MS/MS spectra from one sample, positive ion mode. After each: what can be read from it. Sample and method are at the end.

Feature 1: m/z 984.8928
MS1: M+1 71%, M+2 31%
strong (>30%): 629.529 629.557 630.551 657.580 [C43H77O4+] 658.583 687.623 [C45H83O4+]
medium (5-30%): 263.238 [C18H31O+] 367.308 395.344 443.109 521.891 601.514 [C39H69O4+] 631.547 631.578 685.605 685.634 [C42H85O6+] 686.614 687.669 [C46H87O3+] 688.606 688.640 [C41H86NO6+] 967.859 968.863 [C62H114NO6+ loss of CH4]
weak (<5%): 109.099 264.238 601.551 [C40H73O3+] 629.682 657.477 659.604
Which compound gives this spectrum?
Composition C63H118NO6+; not identified further. This scan alone may not settle the call. RT 10.1 min. CE 20.

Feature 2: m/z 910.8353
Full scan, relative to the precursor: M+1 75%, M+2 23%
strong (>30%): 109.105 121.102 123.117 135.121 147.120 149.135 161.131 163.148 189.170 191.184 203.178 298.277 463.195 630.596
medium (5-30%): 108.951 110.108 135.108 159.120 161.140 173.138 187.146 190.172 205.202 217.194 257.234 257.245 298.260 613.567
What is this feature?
Low-mass fragments fit 163.148 C12H19+, 161.140 C6H17N4O+, 123.117 C9H15+. RT 10.1 min. CE 20.

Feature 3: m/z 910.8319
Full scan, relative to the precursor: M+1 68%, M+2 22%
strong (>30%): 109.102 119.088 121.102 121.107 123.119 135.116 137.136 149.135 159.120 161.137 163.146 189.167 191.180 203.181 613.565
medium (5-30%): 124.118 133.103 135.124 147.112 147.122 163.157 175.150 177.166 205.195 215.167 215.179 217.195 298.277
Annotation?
Low-mass fragments fit 147.112 C6H15N2O2+, 109.102 C8H13+. RT 10.0 min. CE 20.

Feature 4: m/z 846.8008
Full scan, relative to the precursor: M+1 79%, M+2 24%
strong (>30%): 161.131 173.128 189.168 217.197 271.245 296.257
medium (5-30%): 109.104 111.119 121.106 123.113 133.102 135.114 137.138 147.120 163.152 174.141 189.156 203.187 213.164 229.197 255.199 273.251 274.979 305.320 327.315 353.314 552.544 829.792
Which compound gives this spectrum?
Low-mass fragments fit 133.102 C10H13+. RT 10.0 min. CE 20.

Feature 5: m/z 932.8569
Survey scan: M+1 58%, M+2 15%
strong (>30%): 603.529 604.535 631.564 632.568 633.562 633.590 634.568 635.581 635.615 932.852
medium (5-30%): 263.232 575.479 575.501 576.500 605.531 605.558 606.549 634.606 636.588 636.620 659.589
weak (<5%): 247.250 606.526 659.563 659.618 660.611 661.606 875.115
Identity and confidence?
Composition C59H114NO6+; not identified further. This scan alone may not settle the call. RT 10.0 min. CE 20.

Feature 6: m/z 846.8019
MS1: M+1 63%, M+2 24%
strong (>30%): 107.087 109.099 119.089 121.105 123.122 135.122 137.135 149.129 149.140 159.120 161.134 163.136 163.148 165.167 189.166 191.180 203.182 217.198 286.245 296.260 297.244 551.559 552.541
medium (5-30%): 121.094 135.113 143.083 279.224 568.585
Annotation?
Low-mass fragments fit 163.148 C12H19+, 149.140 C5H17N4O+. RT 10.0 min. CE 20.

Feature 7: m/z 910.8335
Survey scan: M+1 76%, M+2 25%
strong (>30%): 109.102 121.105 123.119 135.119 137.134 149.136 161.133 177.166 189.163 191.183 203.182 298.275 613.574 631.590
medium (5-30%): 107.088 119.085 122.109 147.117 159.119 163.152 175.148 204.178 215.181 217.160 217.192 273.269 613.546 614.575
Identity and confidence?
Low-mass fragments fit 161.133 C12H17+, 147.117 C11H15+, 119.085 C9H11+, 109.102 C8H13+. RT 10.0 min. CE 20.

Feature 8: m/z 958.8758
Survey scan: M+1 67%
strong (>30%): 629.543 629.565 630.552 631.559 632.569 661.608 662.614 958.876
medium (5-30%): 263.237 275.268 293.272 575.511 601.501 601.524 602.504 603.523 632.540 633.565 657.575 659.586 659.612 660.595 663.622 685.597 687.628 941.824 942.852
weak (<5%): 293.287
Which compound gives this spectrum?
Composition C61H116NO6+; not identified further. RT 10.1 min. CE 20.

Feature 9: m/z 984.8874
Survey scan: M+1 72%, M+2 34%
strong (>30%): 629.548 [C41H73O4+] 630.552 657.579 [C43H77O4+] 658.580 687.625 [C45H83O4+] 688.628 [C44H82NO4+] 984.890 [C63H118NO6+ (precursor)]
medium (5-30%): 263.231 293.282 [C20H37O+] 321.314 [C22H41O+] 368.322 601.509 601.528 631.541 631.571 647.271 657.522 658.611 [C43H80NO3+] 659.590 685.612 [C45H81O4+] 686.605 [C44H80NO4+] 689.638 967.835 968.888
weak (<5%): 121.098 177.165 245.224 303.316
Best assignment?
Composition C63H118NO6+; not identified further. This scan alone may not settle the call. RT 10.1 min. CE 20.

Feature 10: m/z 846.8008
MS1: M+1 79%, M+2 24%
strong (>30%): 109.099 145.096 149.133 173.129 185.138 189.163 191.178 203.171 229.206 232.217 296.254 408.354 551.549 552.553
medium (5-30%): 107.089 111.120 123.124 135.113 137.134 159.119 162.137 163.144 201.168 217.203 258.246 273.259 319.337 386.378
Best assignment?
Low-mass fragments fit 149.133 C11H17+, 145.096 C6H13N2O2+. RT 10.0 min. CE 20.

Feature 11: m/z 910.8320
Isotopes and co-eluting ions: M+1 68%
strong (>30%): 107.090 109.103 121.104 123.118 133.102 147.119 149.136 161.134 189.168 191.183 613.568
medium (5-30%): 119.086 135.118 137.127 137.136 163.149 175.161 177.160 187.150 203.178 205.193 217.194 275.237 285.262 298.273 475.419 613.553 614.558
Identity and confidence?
Low-mass fragments fit 163.149 C12H19+, 133.102 C10H13+, 123.118 C9H15+, 119.086 C9H11+. RT 10.1 min. CE 20.

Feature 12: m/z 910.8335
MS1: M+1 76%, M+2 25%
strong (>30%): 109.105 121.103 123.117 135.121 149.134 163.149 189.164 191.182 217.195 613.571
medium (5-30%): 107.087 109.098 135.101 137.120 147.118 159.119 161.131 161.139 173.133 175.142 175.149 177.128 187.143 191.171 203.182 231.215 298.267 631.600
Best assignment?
Low-mass fragments fit 173.133 C13H17+, 161.139 C6H17N4O+, 135.101 C6H15O3+, 123.117 C9H15+. RT 10.0 min. CE 20.

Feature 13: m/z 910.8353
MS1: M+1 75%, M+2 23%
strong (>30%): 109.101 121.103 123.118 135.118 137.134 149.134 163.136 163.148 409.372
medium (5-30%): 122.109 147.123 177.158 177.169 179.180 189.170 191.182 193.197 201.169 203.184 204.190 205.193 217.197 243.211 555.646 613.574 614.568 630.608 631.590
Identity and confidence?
Low-mass fragments fit 163.148 C12H19+, 147.123 C5H15N4O+, 109.101 C8H13+. RT 10.1 min. CE 20.

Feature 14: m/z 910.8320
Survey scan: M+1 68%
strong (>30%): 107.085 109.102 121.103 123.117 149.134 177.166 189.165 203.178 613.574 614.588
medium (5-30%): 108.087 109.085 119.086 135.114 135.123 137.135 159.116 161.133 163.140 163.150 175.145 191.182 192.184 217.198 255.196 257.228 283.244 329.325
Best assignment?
Low-mass fragments fit 161.133 C12H17+, 123.117 C9H15+, 119.086 C9H11+, 109.102 C8H13+. RT 10.0 min. CE 20.

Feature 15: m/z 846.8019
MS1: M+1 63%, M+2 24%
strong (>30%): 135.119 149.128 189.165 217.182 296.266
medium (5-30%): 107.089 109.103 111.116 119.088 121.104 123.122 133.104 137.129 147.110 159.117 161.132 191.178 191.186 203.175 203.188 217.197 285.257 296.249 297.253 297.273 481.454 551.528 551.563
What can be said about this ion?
Low-mass fragments fit 159.117 C12H15+, 111.116 C8H15+. RT 10.0 min. CE 20.

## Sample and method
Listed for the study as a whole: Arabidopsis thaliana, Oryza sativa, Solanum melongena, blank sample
MS platform: Waters XEVO-G2QTOF
Project: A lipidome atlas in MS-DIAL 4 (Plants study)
